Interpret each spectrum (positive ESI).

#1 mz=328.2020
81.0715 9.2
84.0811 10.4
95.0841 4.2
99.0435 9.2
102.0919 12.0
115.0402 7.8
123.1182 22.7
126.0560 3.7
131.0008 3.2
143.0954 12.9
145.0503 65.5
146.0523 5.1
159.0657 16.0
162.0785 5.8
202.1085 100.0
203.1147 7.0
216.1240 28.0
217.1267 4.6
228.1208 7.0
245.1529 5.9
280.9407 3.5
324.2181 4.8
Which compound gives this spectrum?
Small ions: 115.0402 C5H7O3+, 102.0919 C5H12NO+, 84.0811 C5H10N+. RT 3.2 min.

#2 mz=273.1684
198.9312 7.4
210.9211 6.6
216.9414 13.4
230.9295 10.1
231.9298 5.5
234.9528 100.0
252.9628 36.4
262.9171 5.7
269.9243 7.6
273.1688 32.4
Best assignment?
Reads as inorganic or metal-containing ion. (p = 0.80). RT 3.3 min.

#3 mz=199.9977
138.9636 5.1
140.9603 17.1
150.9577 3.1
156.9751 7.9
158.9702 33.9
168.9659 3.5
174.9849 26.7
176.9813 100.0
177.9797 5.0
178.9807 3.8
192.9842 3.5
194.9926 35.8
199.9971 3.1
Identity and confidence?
Reads as inorganic or metal-containing ion. (p = 0.80). RT 3.9 min.

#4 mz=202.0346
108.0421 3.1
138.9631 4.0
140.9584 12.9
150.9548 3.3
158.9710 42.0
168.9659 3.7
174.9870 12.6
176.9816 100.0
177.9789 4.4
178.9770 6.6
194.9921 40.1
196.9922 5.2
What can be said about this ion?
Reads as inorganic or metal-containing ion. (p = 0.80). RT 3.8 min.

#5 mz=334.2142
86.0599 8.5 C4H8NO+
98.0596 17.6 C5H8NO+
124.0761 57.6 C7H10NO+
136.1151 4.7
156.1044 5.1
164.1082 100.0 C10H14NO+
165.1103 8.0
202.1085 14.9
209.1243 5.5
269.9247 4.8
276.9080 7.2
290.9017 6.7
294.9171 20.8
308.9077 13.2
312.9262 19.0
330.9240 7.5
331.2151 5.6
Which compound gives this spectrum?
Likely formula C18H27N3O3 ([M+H]+, ion C18H28N3O3+). This scan alone may not settle the call. (p = 0.83). RT 3.2 min.

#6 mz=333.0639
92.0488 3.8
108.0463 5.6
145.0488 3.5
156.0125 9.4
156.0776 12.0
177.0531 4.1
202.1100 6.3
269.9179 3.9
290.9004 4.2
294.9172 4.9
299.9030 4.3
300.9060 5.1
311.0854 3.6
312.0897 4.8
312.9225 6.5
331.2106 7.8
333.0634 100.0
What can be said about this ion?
Composition C12H14N4NaO4S+; not identified further. This scan alone may not settle the call. RT 3.8 min.

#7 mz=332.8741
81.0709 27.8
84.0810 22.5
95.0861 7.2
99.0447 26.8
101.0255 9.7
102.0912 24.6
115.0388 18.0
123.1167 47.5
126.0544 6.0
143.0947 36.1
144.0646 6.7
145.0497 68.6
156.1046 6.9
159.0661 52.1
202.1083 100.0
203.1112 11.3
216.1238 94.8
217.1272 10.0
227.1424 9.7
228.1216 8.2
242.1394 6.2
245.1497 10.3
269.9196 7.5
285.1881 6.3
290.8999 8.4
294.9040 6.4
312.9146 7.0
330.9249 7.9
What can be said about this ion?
Small ions: 123.1167 C9H15+, 115.0388 C5H7O3+, 99.0447 C5H7O2+, 95.0861 C7H11+, 84.0810 C5H10N+, 81.0709 C6H9+. RT 3.4 min.

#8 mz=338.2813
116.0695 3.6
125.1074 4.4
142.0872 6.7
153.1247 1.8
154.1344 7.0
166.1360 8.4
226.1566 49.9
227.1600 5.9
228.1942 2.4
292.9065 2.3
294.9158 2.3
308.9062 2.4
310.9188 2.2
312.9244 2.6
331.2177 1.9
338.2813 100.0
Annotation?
Ranked ion formulas (unconfirmed): C19H36N3O2+, score 0.28. Small ions: 154.1344 C8H16N3+, 142.0872 C7H12NO2+, 125.1074 C7H13N2+. RT 4.9 min.

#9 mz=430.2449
81.0709 3.4
99.0446 6.0 C5H7O2+
102.0924 6.4 C5H12NO+
115.0394 13.6 C5H7O3+ (*C(=O)CCC(=O)OC)
123.1172 17.4 C9H15+
159.0666 35.6 C7H11O4+ (*CCOC(=O)CCC(=O)OC)
176.0928 4.2 C7H14NO4+
202.1072 5.3
216.1243 100.0 C10H18NO4+
217.1267 13.0
242.1399 5.6 C12H20NO4+
430.2441 9.7 C21H36NO8+ precursor
Which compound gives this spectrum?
Likely COC(=O)CCC(=O)OCCN1C(C)(C)CC(OC(=O)CCC(=O)OC)CC1(C)C (C21H35NO8, [M+H]+). (p = 0.78). RT 3.4 min.
Ranked candidates for C21H35NO8 [M+H]+: COC(=O)CCC(=O)OCCN1C(C)(C)CC(OC(=O)CCC(=O)OC)CC1(C)C, p=78%; none of these, p=22%

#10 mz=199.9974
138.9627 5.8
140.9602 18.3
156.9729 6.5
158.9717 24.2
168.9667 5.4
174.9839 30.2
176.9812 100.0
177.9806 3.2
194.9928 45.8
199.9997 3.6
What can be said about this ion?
Reads as inorganic or metal-containing ion. (p = 0.80). RT 4.8 min.

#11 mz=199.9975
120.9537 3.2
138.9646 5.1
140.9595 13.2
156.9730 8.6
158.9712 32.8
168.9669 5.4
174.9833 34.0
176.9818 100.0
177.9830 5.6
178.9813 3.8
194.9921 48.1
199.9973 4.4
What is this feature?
Reads as inorganic or metal-containing ion. (p = 0.80). RT 3.2 min.

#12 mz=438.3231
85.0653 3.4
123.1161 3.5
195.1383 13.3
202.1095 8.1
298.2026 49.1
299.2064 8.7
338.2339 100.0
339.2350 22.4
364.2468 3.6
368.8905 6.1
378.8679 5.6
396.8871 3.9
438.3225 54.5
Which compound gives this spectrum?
Ranked ion formulas (unconfirmed): C25H44NO5+, score 0.67. If C25H44NO5+: assigned ions: 338.2339 C19H32NO4+, 298.2026 C16H28NO4+, 195.1383 C12H19O2+. RT 4.5 min.

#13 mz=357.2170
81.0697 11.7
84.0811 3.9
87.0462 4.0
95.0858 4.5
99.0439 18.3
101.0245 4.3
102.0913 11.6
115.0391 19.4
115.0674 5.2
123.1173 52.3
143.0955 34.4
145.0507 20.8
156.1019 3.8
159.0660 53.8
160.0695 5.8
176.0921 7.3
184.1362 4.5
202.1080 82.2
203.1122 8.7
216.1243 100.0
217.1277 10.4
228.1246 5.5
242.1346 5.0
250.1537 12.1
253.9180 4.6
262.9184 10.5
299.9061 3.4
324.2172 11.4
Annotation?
Reads as magnesium adduct ion (MgC17H34N2O2Cl+). (p = 0.51). RT 3.4 min.

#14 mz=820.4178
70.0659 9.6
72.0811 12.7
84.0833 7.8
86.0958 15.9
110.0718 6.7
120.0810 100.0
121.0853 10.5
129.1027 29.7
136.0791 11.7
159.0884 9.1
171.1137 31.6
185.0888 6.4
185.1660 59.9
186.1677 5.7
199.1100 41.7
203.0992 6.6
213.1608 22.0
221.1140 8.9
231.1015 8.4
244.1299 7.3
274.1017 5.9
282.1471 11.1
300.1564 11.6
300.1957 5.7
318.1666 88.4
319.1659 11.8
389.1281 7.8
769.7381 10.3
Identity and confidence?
Small ions: 171.1137 C8H15N2O2+, 129.1027 C6H13N2O+, 120.0810 C8H10N+, 110.0718 C5H8N3+, 72.0811 C4H10N+, 70.0659 C4H8N+. RT 4.1 min.

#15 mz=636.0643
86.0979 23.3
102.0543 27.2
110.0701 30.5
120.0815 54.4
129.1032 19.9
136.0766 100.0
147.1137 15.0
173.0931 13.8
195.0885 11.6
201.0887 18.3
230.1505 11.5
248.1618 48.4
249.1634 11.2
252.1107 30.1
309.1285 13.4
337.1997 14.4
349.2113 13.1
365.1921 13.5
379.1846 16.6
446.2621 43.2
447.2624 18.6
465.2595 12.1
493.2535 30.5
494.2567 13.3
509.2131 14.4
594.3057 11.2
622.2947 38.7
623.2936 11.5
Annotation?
Small ions: 173.0931 C7H13N2O3+, 147.1137 C6H15N2O2+, 136.0766 C8H10NO+, 129.1032 C6H13N2O+, 120.0815 C8H10N+. RT 4.0 min.

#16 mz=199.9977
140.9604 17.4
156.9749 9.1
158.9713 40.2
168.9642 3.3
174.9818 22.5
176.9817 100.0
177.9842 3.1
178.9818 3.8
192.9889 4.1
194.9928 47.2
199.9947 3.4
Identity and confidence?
Reads as inorganic or metal-containing ion. (p = 0.80). RT 4.3 min.

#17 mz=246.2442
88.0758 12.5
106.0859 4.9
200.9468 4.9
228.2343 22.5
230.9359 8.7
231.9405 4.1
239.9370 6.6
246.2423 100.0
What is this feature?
Losses from the precursor: H2O to 228.2343. Small ions: 88.0758 C4H10NO+. RT 4.5 min.

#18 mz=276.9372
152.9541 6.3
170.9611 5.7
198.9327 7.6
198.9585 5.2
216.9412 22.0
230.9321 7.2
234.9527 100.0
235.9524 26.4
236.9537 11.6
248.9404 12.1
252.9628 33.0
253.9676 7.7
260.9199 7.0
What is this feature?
Reads as inorganic or metal-containing ion. (p = 0.80). RT 4.2 min.

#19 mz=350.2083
81.0703 6.1 C6H9+
84.0813 6.9 C5H10N+
99.0439 7.4 C5H7O2+
101.0241 4.6 C4H5O3+
102.0919 9.6 C5H12NO+
115.0394 9.3 C5H7O3+
123.1174 26.4 C9H15+
140.1432 3.9
143.0952 12.2
145.0502 43.6 C6H9O4+
159.0664 21.0 C7H11O4+
162.0780 4.5
202.1086 100.0 C9H16NO4+
203.1119 12.1
216.1241 35.3 C10H18NO4+
217.1273 4.7
228.1253 4.5
243.1469 4.2
324.2192 4.7
Identity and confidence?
Likely formula C18H27N3O4 ([M+H]+, ion C18H28N3O4+). This scan alone may not settle the call. (p = 0.74). RT 3.1 min.
Ranked candidates for C18H27N3O4 [M+H]+: Leu-Ala-Phe, CC(C)CC(N)C(=O)NC(C)C(=O)NC(Cc1ccccc1)C(=O)O, p=6%; Phe-Ala-Ile, CCC(C)C(NC(=O)C(C)NC(=O)C(N)Cc1ccccc1)C(=O)O, p=6%; Phe-Ile-Ala, CCC(C)C(NC(=O)C(N)Cc1ccccc1)C(=O)NC(C)C(=O)O, p=4%; Ala-Phe-Leu, CC(C)CC(NC(=O)C(Cc1ccccc1)NC(=O)C(C)N)C(=O)O, p=4%; Phe-Leu-Ala, CC(C)CC(NC(=O)C(N)Cc1ccccc1)C(=O)NC(C)C(=O)O, p=4%; none of these, p=76%

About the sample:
Species: Mus musculus
MS platform: impact
Preparation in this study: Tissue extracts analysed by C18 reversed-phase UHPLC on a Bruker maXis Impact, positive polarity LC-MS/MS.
Method: C18 RP-UHPLC positive maXis Impact
Material: cervix
Keywords: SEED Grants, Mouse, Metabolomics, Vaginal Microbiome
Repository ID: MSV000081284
